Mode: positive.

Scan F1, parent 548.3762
57.070 <30> "C4H9+" / 67.886 <4> / 67.890 <5> / 77.087 <4> / 82.069 <4>
87.044 <25> "C4H7O2+" / 89.060 <100> "C4H9O2+" / 121.065 <23> "C8H9O+" / 133.085 <58> "C6H13O3+" / 145.047 <4>
147.081 <8> "C10H11O+" / 165.091 <23> "C10H13O2+" / 177.112 <8> "C8H17O4+" / 233.189 <20> "C16H25O+" / 277.214 <30> "C18H29O2+"
ID: Likely formula C28H50O9 ([M+NH4]+, ion C28H54NO9+). Estimated probability 0.82. RT = 20.3 min

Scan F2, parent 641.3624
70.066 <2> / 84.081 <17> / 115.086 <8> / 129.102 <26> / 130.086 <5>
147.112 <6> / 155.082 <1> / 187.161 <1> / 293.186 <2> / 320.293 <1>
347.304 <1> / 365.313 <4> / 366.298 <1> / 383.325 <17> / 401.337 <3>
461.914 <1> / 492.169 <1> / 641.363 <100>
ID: Small ions: 147.112 C6H15N2O2+, 115.086 C5H11N2O+, 84.081 C5H10N+, 70.066 C4H8N+. Often a marker: 84.081 (lysine or pipecolate immonium); isomers are possible. RT = 20.1 min

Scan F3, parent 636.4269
57.070 <44> "C4H9+" / 67.887 <8> / 67.890 <6> / 79.935 <5> / 87.044 <32> "C4H7O2+"
89.060 <100> "C4H9O2+" / 121.064 <11> "C8H9O+" / 133.085 <93> "C6H13O3+" / 147.080 <9> "C10H11O+" / 165.091 <22> "C10H13O2+"
175.990 <5> / 177.111 <7> "C8H17O4+" / 184.072 <11> "C9H12O4+•" / 204.258 <5> / 233.188 <44> "C16H25O+"
277.215 <50> "C18H29O2+" / 425.090 <5> / 523.880 <5>
ID: Ion formula probably C32H62NO11+. Estimated probability 0.61. RT = 20.1 min

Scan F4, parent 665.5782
57.070 <10> "C4H9+" / 70.065 <31> "C4H8N+" / 87.044 <4> "C4H7O2+" / 89.060 <20> / 115.086 <100> "C5H11N2O+"
116.070 <7> "C5H10NO2+" / 133.085 <13> / 133.097 <5> "C5H13N2O2+" / 233.189 <4> / 234.192 <4>
237.220 <4> "C16H29O+" / 277.215 <4> "C18H29O2+" / 278.218 <5> / 333.288 <10> "C21H37N2O+" / 351.299 <19> "C21H39N2O2+"
352.283 <12> "C21H38NO3+" / 369.309 <11> "C21H41N2O3+" / 411.357 <4>
ID: [M+H]+ of C40H76N2O5; a weak lead is CCCCCCCCCC=CCCCCCCCC(=O)OC(CCCCCCCC)CCCCCCC(=O)NC(CCCN)C(=O)O or something close to it. Likely class: Carboxylic acids and derivatives. Estimated probability 0.51. RT = 20.0 min.
Structure candidates for C40H76N2O5 [M+H]+, most likely first: CCCCCCCCCCCCCC(CC(=O)NC(CCCN)C(=O)O)OC(=O)CCCCCCCCCC1CC1CCCCCC, p=0.28 | CCCCCCCCCC=CCCCCCCCC(=O)OC(CCCCCCCC)CCCCCCC(=O)NC(CCCN)C(=O)O, p=0.15 | other, p=0.57

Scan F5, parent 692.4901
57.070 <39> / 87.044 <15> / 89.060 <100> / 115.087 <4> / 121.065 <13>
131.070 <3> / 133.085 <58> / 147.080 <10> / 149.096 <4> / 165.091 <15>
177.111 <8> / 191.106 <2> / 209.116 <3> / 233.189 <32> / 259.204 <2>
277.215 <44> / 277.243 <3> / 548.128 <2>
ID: Small ions: 89.060 C4H9O2+, 87.044 C4H7O2+, 57.070 C4H9+. Often a marker: 89.060 (polyethylene glycol unit); isomers are possible. Tentative formulas, best first: C36H70NO11+ (score 0.19, explains 91%). RT = 20.0 min

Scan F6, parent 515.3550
57.070 <49> "C4H9+ (piece *C(C)(C)C)" / 87.044 <8> "C4H7O2+" / 89.060 <100> / 121.064 <39> "C8H9O+" / 133.085 <46>
147.080 <13> "C10H11O+" / 149.096 <2> / 163.111 <2> / 165.090 <23> "C10H13O2+" / 177.112 <7>
209.117 <4> "C12H17O3+" / 233.189 <32> "C16H25O+ (piece *CCOc1ccc(C(C)(C)CC(C)(C)C)cc1)" / 277.215 <28> "C18H29O2+ (piece *CCOCCOc1ccc(C(C)(C)CC(C)(C)C)cc1)"
ID: Likely CC(C)(C)CC(C)(C)c1ccc(OCCOCCOCCOCCOCCOCCOCCO)cc1 (C28H50O8, [M+H]+). Likely class: Benzene and substituted derivatives. Estimated probability 0.72. RT = 20.3 min.
Structure candidates for C28H50O8 [M+H]+, most likely first: CC(C)(C)CC(C)(C)c1ccc(OCCOCCOCCOCCOCCOCCOCCO)cc1, p=0.72 | other, p=0.28

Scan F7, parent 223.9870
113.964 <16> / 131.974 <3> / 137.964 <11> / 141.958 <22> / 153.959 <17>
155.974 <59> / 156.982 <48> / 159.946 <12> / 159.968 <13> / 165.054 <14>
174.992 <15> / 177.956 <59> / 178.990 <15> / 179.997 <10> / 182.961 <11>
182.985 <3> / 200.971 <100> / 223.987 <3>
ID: Likely inorganic or metal-containing ion. Estimated probability 0.80. RT = 20.3 min

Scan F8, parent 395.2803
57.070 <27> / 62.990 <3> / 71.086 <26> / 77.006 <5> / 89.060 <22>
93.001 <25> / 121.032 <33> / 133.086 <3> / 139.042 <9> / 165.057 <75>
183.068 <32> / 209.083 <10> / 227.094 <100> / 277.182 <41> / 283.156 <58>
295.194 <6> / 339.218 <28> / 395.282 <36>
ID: Precursor loses C4H8 to 339.218. Small ions: 89.060 C4H9O2+, 71.086 C5H11+, 57.070 C4H9+. Often a marker: 89.060 (polyethylene glycol unit); isomers are possible. Tentative formulas, best first: C20H43O5S+ (score 0.24, explains 100%). RT = 20.1 min

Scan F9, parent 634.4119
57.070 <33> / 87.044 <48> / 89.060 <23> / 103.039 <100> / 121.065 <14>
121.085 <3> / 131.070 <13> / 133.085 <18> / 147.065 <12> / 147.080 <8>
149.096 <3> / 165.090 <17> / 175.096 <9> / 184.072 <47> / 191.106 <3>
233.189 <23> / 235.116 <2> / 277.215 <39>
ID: Small ions: 103.039 C4H7O3+, 89.060 C4H9O2+, 87.044 C4H7O2+, 57.070 C4H9+. Often a marker: 89.060 (polyethylene glycol unit); isomers are possible. RT = 20.3 min

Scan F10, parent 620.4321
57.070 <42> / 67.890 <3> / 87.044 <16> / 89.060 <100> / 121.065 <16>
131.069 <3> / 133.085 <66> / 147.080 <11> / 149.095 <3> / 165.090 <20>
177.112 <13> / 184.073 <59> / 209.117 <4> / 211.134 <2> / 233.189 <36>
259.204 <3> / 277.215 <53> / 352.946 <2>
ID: Small ions: 89.060 C4H9O2+, 87.044 C4H7O2+, 57.070 C4H9+. Often a marker: 89.060 (polyethylene glycol unit); isomers are possible. RT = 20.2 min

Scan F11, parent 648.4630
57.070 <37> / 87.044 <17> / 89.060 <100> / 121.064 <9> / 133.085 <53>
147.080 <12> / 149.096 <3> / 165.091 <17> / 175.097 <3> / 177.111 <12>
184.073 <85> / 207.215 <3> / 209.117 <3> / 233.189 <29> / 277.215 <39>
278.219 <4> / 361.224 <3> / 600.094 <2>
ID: Small ions: 89.060 C4H9O2+, 87.044 C4H7O2+, 57.070 C4H9+. Often a marker: 89.060 (polyethylene glycol unit); isomers are possible. RT = 20.1 min

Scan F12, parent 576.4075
57.070 <54> "C4H9+" / 87.044 <8> "C4H7O2+" / 89.060 <100> "C4H9O2+" / 121.064 <23> "C8H9O+" / 130.086 <2>
131.070 <3> / 133.085 <71> "C6H13O3+" / 147.080 <12> "C10H11O+" / 149.095 <2> / 165.091 <20> "C10H13O2+"
177.111 <14> "C8H17O4+" / 209.116 <8> "C12H17O3+" / 233.189 <31> "C16H25O+" / 277.215 <49> "C18H29O2+" / 532.501 <2>
548.756 <2>
ID: [M+NH4]+ of C30H54O9; best candidate, uncertain: Anapoe-X-114, CC(C)(C)CC(C)(C)c1ccc(OCCOCCOCCOCCOCCOCCOCCOCCO)cc1. Estimated probability 0.53. RT = 20.2 min.
Structure candidates for C30H54O9 [M+NH4]+, most likely first: Anapoe-X-114, CC(C)(C)CC(C)(C)c1ccc(OCCOCCOCCOCCOCCOCCOCCOCCO)cc1, p=0.53 | CCCCCCCCc1ccc(OCCOCCOCCOCCOCCOCCOCCOCCO)cc1, p=0.11 | other, p=0.36

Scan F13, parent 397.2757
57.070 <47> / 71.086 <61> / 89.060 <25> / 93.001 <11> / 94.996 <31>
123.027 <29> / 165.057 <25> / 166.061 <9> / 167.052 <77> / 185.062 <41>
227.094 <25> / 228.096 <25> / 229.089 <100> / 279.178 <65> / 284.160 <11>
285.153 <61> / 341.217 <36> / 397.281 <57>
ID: Small ions: 89.060 C4H9O2+, 71.086 C5H11+, 57.070 C4H9+. Often a marker: 89.060 (polyethylene glycol unit); isomers are possible. Tentative formulas, best first: C23H41O3S+ (score 0.16, explains 60%). RT = 20.2 min

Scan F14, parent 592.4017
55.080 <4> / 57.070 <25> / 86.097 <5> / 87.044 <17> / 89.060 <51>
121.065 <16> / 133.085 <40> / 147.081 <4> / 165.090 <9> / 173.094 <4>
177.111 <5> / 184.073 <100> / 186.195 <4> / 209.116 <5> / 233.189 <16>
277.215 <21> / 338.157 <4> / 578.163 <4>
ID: Small ions: 89.060 C4H9O2+, 87.044 C4H7O2+, 86.097 C5H12N+, 57.070 C4H9+. Often a marker: 89.060 (polyethylene glycol unit); isomers are possible. RT = 20.2 min

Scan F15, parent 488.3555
57.070 <36> "C4H9+ (piece *C(C)(C)C)" / 87.044 <5> "C4H7O2+" / 89.060 <100> / 121.064 <38> "C8H9O+" / 133.085 <62>
147.080 <10> "C10H11O+" / 165.090 <39> "C10H13O2+" / 177.111 <14> / 209.117 <19> "C12H17O3+" / 233.189 <24> "C16H25O+ (piece *CCOc1ccc(C(C)(C)CC(C)(C)C)cc1)"
271.152 <5> "C14H23O5+" / 277.215 <40> / 277.243 <2> / 359.204 <13> "C18H31O7+ (piece *c1ccc(OCCOCCOCCOCCOCCOCCO)cc1)"
ID: Likely CC(C)(C)CC(C)(C)c1ccc(OCCOCCOCCOCCOCCOCCO)cc1 (C26H46O7, [M+NH4]+). Likely class: Benzene and substituted derivatives. Estimated probability 0.77. RT = 20.4 min.
Structure candidates for C26H46O7 [M+NH4]+, most likely first: CC(C)(C)CC(C)(C)c1ccc(OCCOCCOCCOCCOCCOCCO)cc1, p=0.77 | other, p=0.23

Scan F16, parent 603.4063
57.070 <56> "C4H9+" / 87.044 <21> "C4H7O2+" / 89.060 <100> "C4H9O2+" / 121.065 <25> "C8H9O+" / 133.085 <42> "C6H13O3+"
147.046 <2> / 147.080 <9> "C10H11O+" / 149.095 <3> / 163.111 <2> / 165.090 <18> "C10H13O2+"
177.110 <2> / 233.189 <26> "C16H25O+" / 277.214 <32> "C18H29O2+" / 373.780 <2> / 482.229 <2>
ID: [M+H]+ of C32H58O10; best candidate, uncertain: Igepal CA, CC(C)(C)CC(C)(C)c1ccc(OCCOCCOCCOCCOCCOCCOCCOCCOCCO)cc1. Likely class: Benzene and substituted derivatives. Estimated probability 0.57. RT = 20.1 min.
Structure candidates for C32H58O10 [M+H]+, most likely first: Igepal CA, CC(C)(C)CC(C)(C)c1ccc(OCCOCCOCCOCCOCCOCCOCCOCCOCCO)cc1, p=0.57 | other, p=0.43

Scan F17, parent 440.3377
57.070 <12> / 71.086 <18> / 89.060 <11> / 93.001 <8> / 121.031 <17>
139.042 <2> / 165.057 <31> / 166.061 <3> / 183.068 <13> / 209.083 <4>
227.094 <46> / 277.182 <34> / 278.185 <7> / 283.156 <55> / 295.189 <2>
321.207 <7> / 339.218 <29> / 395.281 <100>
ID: Precursor loses C2H7N to 395.281. Small ions: 89.060 C4H9O2+, 71.086 C5H11+, 57.070 C4H9+. RT = 20.1 min

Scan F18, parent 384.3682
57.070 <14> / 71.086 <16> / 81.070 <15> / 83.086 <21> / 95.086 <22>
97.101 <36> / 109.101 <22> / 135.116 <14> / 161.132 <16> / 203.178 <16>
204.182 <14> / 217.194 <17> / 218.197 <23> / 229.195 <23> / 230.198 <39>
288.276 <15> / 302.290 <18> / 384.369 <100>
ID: Ion formula C28H47+; adduct and structure open. What was isolated is the M+1 isotope of that ion. Estimated probability 0.90. RT = 20.3 min

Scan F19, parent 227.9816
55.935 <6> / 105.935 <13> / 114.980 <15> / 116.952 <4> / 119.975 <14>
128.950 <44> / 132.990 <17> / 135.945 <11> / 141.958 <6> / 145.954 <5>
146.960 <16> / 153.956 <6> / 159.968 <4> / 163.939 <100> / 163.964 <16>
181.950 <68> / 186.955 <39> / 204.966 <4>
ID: Likely inorganic or metal-containing ion. Estimated probability 0.80. RT = 20.0 min

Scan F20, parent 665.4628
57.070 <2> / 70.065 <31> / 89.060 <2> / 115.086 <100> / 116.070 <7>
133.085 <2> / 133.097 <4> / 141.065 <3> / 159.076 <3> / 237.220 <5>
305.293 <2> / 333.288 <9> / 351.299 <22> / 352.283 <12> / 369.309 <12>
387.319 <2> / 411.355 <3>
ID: Ion formula C34H66NO11+; adduct and structure open. What was isolated is the M+1 isotope of that ion. RT = 20.1 min

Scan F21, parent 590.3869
57.070 <35> "C4H9+" / 74.998 <4> / 87.044 <39> "C4H7O2+" / 89.060 <26> "C4H9O2+" / 103.039 <100> "C4H7O3+"
121.065 <10> "C8H9O+" / 122.081 <5> / 124.083 <5> / 131.070 <11> "C6H11O3+" / 133.085 <9> "C6H13O3+"
135.080 <5> "C9H11O+" / 147.065 <8> "C6H11O4+" / 165.091 <23> "C10H13O2+" / 175.096 <11> "C8H15O4+" / 184.073 <9>
233.189 <28> "C16H25O+" / 277.215 <34> "C18H29O2+" / 540.302 <5>
ID: Ion formula probably C30H56NO10+. A better scan would help confirm this. Estimated probability 0.77. RT = 20.3 min

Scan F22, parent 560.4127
57.070 <44> "C4H9+" / 58.074 <7> / 87.044 <11> "C4H7O2+" / 89.060 <100> / 90.063 <11>
121.064 <23> "C8H9O+" / 122.067 <6> / 133.085 <49> / 134.089 <7> / 147.080 <13> "C10H11O+"
165.090 <18> "C10H13O2+" / 166.094 <6> / 177.112 <8> / 209.116 <8> "C12H17O3+" / 233.188 <18> "C16H25O+"
234.192 <14> / 277.215 <23> "C18H29O2+" / 278.219 <13>
ID: [M+NH4]+ of C30H54O8; best candidate, uncertain: CCOCCOCCOCCOCCOCCOCCOCCOc1ccc(C(C)(C)CC(C)(C)C)cc1. Likely class: Benzene and substituted derivatives. Estimated probability 0.54. RT = 20.3 min.
Structure candidates for C30H54O8 [M+NH4]+, most likely first: CCOCCOCCOCCOCCOCCOCCOCCOc1ccc(C(C)(C)CC(C)(C)C)cc1, p=0.54 | other, p=0.46

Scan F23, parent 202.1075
113.963 <4> / 120.056 <3> / 122.969 <3> / 128.950 <13> / 130.949 <3>
131.974 <3> / 146.960 <3> / 158.961 <14> / 160.964 <3> / 161.082 <100> "C8H9N4+"
179.092 <27> / 202.108 <26> "C10H12N5+ (precursor)"
ID: Ion formula C10H12N5+; adduct and structure open. A better scan would help confirm this. Estimated probability 0.92. RT = 20.3 min

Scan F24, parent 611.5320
84.081 <76> "C5H10N+" / 115.086 <23> "C5H11N2O+" / 116.070 <4> / 129.102 <100> "C6H13N2O+" / 130.086 <24> "C6H12NO2+"
147.112 <21> "C6H15N2O2+" / 173.091 <5> "C7H13N2O3+" / 174.133 <4> / 223.204 <5> / 295.201 <5> "C16H27N2O3+"
306.277 <4> "C20H36NO+" / 312.999 <4> / 351.301 <6> "C21H39N2O2+" / 369.310 <39> "C21H41N2O3+" / 383.326 <10> "C22H43N2O3+"
387.319 <24> "C21H43N2O4+" / 548.400 <4> / 611.530 <16> "C36H71N2O5+ (precursor)"
ID: [M+H]+ of C36H70N2O5; a weak lead is 5-amino-2-(9-undecanoyloxyicosanoylamino)pentanoic acid, CCCCCCCCCCCC(CCCCCCCC(=O)NC(CCCN)C(=O)O)OC(=O)CCCCCCCCCC or something close to it. Likely class: Carboxylic acids and derivatives. Estimated probability 0.53. RT = 20.3 min

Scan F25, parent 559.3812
57.070 <54> "C4H9+ (piece *C(C)(C)C)" / 67.890 <2> / 87.044 <14> "C4H7O2+" / 89.060 <100> "C4H9O2+ (piece *CCOCCO)" / 121.064 <34> "C8H9O+"
133.085 <44> "C6H13O3+ (piece *CCOCCOCCO)" / 147.080 <11> "C10H11O+" / 149.096 <5> "C10H13O+" / 165.090 <22> "C10H13O2+" / 177.112 <6> "C8H17O4+ (piece *CCOCCOCCOCCO)"
209.117 <2> / 233.189 <33> "C16H25O+ (piece *CCOc1ccc(C(C)(C)CC(C)(C)C)cc1)" / 277.215 <27> "C18H29O2+ (piece *CCOCCOc1ccc(C(C)(C)CC(C)(C)C)cc1)"
ID: Likely Anapoe-X-114, CC(C)(C)CC(C)(C)c1ccc(OCCOCCOCCOCCOCCOCCOCCOCCO)cc1 (C30H54O9, [M+H]+). Likely class: Benzene and substituted derivatives. Estimated probability 0.70. RT = 20.2 min.
Structure candidates for C30H54O9 [M+H]+, most likely first: Anapoe-X-114, CC(C)(C)CC(C)(C)c1ccc(OCCOCCOCCOCCOCCOCCOCCOCCO)cc1, p=0.70 | other, p=0.30

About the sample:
Sample origin: Postechiella marina
MS platform: Q Exactive Plus
Preparation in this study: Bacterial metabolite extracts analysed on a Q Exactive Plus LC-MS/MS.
Setting: Wadden Sea isolate
Material: bacterial metabolite extract
Dataset: microbeMASST submission MPI Bremen
